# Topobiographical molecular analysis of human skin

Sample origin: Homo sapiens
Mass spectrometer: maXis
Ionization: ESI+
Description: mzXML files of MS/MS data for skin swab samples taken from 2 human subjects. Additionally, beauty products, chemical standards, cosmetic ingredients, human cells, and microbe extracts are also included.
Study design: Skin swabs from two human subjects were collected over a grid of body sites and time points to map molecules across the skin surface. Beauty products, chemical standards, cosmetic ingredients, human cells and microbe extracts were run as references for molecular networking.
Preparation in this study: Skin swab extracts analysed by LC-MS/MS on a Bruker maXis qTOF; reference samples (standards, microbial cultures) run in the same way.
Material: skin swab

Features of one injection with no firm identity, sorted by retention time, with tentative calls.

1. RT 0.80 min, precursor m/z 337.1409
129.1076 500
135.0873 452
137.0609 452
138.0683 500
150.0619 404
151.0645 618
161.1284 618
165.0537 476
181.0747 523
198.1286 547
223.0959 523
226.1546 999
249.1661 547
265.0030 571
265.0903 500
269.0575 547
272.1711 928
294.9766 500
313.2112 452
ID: Ion formula probably C19H22NaO4+. Another ion of the same compound would help confirm this.

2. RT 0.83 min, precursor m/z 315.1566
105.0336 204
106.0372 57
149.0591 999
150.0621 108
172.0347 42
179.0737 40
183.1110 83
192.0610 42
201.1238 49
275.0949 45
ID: Ion formula probably C17H24NaO4+. Confidence 0.54.
Chance of each structure for C17H24O4 [M+Na]+: 2-octanoyloxyethyl benzoate, CCCCCCCC(=O)OCCOC(=O)c1ccccc1, p=0.19; 2-(2-ethylhexanoyloxy)ethyl benzoate, CCCCC(CC)C(=O)OCCOC(=O)c1ccccc1, p=0.05; something else, p=0.76
Fragment ions: 105.0336 = C7H5O+; 149.0591 = C9H9O2+; 201.1238 = C12H18NaO+

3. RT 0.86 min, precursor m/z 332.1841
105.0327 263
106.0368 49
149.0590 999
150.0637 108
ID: Ion formula probably C19H26NO4+. A better scan would help confirm this. Confidence 0.67.
Fragment ions: 105.0327 = C7H5O+; 149.0590 = C9H9O2+

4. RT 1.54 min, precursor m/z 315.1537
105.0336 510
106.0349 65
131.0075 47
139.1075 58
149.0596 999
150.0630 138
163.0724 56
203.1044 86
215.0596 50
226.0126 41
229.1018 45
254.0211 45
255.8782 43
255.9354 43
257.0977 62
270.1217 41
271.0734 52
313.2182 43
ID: Ion formula probably C17H24NaO4+. Confidence 0.54.
Chance of each structure for C17H24O4 [M+Na]+: 2-octanoyloxyethyl benzoate, CCCCCCCC(=O)OCCOC(=O)c1ccccc1, p=0.19; 2-(2-ethylhexanoyloxy)ethyl benzoate, CCCCC(CC)C(=O)OCCOC(=O)c1ccccc1, p=0.05; something else, p=0.76
Fragment ions: 105.0336 = C7H5O+; 139.1075 = C7H16NaO+; 149.0596 = C9H9O2+; 163.0724 = C8H12NaO2+

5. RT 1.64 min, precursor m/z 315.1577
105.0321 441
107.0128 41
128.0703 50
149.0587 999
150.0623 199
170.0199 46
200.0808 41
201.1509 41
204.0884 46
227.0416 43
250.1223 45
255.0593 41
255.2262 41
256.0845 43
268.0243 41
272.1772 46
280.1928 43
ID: Ion formula probably C17H24NaO4+. Confidence 0.54.
Chance of each structure for C17H24O4 [M+Na]+: 2-octanoyloxyethyl benzoate, CCCCCCCC(=O)OCCOC(=O)c1ccccc1, p=0.19; 2-(2-ethylhexanoyloxy)ethyl benzoate, CCCCC(CC)C(=O)OCCOC(=O)c1ccccc1, p=0.05; something else, p=0.76
Fragment ions: 149.0587 = C9H9O2+

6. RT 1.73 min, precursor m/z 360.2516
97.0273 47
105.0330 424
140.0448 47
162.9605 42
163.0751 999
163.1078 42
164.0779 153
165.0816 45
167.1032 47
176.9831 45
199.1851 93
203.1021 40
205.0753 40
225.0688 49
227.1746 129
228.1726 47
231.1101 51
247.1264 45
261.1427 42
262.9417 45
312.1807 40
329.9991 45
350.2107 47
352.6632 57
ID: Ion formula probably C22H34NO3+. Confidence 0.53.
Fragment ions: 97.0273 = C5H5O2+; 105.0330 = C7H5O+; 163.0751 = C10H11O2+; 228.1726 = C16H22N+

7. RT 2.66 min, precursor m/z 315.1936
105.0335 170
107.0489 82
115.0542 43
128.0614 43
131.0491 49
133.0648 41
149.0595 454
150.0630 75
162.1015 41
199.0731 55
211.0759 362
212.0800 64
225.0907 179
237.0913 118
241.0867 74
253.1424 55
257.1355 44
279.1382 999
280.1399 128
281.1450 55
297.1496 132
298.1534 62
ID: Probably not a sample metabolite as such: calcium adduct ion, CaC12H32N2O3Na+. Confidence 0.53.

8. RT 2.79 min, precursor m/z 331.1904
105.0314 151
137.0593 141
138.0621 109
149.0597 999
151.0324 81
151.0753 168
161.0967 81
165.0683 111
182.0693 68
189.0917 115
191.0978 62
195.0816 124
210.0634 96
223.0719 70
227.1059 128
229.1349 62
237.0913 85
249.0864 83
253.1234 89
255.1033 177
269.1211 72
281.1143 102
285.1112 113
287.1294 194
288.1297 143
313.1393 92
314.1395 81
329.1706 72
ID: Ion formula probably C20H27O4+. Confidence 0.84.
Fragment ions: 105.0314 = C7H5O+; 137.0593 = C8H9O2+; 149.0597 = C9H9O2+; 151.0753 = C9H11O2+; 161.0967 = C11H13O+; 165.0683 = C13H9+; 189.0917 = C12H13O2+; 227.1059 = C15H15O2+; 253.1234 = C17H17O2+; 287.1294 = C17H19O4+

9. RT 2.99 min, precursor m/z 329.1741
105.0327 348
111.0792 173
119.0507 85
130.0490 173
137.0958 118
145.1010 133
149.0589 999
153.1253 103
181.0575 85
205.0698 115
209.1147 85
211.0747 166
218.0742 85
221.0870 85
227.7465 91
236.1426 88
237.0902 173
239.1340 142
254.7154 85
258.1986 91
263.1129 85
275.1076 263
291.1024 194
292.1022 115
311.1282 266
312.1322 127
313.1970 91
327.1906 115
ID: Ion formula probably C20H25O4+. Confidence 0.57.
Fragment ions: 105.0327 = C7H5O+; 111.0792 = C7H11O+; 137.0958 = C9H13O+; 145.1010 = C11H13+; 149.0589 = C9H9O2+; 153.1253 = C10H17O+; 209.1147 = C12H17O3+; 211.0747 = C14H11O2+

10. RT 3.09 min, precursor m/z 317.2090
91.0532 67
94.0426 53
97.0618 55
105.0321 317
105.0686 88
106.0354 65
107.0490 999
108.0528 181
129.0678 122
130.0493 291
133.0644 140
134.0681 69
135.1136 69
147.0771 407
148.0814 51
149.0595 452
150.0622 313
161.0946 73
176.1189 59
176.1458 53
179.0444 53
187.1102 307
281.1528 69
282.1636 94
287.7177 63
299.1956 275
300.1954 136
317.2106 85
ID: Ion formula probably C20H29O3+. A better scan would help confirm this. Confidence 0.68.
Chance of each structure for C20H28O3 [M+H]+: CC(C)c1cc(C=O)c(C2(C)CCCC(C)(C)C2C=O)cc1O, p=0.24; something else, p=0.76
Fragment ions: 91.0532 = C7H7+; 105.0321 = C7H5O+; 105.0686 = C8H9+; 107.0490 = C7H7O+; 129.0678 = C10H9+; 133.0644 = C9H9O+; 149.0595 = C9H9O2+; 161.0946 = C11H13O+; 187.1102 = C13H15O+; 299.1956 = C20H27O2+; 317.2106 = C20H29O3+ (precursor)

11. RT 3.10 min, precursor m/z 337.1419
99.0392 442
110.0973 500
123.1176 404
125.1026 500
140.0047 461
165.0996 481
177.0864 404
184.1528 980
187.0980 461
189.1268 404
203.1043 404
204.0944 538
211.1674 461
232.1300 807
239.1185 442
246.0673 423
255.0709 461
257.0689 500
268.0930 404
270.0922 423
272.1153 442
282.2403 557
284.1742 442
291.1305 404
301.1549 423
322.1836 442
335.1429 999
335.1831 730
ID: Ion formula probably C19H22NaO4+. Another ion of the same compound would help confirm this.

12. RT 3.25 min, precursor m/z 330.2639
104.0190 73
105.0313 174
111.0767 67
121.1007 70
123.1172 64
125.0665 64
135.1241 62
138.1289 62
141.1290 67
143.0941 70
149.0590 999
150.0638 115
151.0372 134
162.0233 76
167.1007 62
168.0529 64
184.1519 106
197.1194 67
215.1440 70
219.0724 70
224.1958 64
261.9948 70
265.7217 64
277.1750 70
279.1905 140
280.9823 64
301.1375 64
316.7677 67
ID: Ion formula probably C18H36NO4+. Confidence 0.85.
Fragment ions: 105.0313 = C7H5O+; 121.1007 = C9H13+; 123.1172 = C9H15+; 149.0590 = C9H9O2+

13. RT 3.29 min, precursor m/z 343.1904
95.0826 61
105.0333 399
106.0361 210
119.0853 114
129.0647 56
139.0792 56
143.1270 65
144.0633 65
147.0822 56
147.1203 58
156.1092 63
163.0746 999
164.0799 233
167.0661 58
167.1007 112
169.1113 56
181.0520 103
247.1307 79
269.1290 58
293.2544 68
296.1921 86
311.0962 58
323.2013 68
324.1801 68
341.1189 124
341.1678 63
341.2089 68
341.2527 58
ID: Ion formula probably C21H27O4+. Confidence 0.54.
Fragment ions: 105.0333 = C7H5O+; 119.0853 = C9H11+; 163.0746 = C10H11O2+; 247.1307 = C15H19O3+

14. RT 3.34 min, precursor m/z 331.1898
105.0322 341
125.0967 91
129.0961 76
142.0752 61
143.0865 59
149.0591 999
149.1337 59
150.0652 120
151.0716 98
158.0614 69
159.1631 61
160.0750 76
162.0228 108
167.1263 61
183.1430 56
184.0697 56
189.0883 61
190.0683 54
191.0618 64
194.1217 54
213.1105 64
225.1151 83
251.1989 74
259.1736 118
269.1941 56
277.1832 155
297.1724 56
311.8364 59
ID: Ion formula probably C20H27O4+. A better scan would help confirm this. Confidence 0.76.
Fragment ions: 105.0322 = C7H5O+; 125.0967 = C8H13O+; 143.0865 = C11H11+; 149.0591 = C9H9O2+; 189.0883 = C12H13O2+; 213.1105 = C11H17O4+

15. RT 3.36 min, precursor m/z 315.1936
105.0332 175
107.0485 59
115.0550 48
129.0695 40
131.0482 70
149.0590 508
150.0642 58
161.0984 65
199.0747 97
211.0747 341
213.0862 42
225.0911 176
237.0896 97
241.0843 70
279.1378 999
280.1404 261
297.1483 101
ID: Probably not a sample metabolite as such: calcium adduct ion, CaC12H32N2O3Na+. Confidence 0.53.

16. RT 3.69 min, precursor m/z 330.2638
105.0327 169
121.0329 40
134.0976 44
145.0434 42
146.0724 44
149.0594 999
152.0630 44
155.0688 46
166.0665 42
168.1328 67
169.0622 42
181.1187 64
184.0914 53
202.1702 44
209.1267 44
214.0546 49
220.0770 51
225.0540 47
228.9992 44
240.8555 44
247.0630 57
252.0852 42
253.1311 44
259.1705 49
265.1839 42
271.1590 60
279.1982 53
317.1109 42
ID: Ion formula probably C18H36NO4+. A better scan would help confirm this. Confidence 0.79.
Fragment ions: 105.0327 = C7H5O+; 149.0594 = C9H9O2+; 155.0688 = C8H11O3+

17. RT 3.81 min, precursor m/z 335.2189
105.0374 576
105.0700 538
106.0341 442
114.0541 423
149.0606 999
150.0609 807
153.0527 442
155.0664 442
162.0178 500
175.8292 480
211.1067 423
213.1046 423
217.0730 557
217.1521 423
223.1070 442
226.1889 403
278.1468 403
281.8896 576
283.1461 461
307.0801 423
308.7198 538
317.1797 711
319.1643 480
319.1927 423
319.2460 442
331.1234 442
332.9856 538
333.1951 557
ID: Ion formula probably C20H31O4+. A better scan would help confirm this. Some main peaks are unassigned, so the spectrum may be mixed.

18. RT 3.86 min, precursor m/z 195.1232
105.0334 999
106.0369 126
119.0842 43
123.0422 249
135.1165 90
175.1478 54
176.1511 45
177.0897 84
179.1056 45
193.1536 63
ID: Ion formula probably C8H19O5+. May be an in-source fragment.

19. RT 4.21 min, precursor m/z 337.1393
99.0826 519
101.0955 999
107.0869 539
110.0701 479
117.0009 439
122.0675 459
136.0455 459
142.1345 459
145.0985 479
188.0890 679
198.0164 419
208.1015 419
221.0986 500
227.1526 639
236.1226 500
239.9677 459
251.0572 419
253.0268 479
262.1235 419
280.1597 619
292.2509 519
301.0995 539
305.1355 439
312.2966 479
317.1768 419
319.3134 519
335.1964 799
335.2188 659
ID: Ion formula probably C19H22NaO4+. Another ion of the same compound would help confirm this.
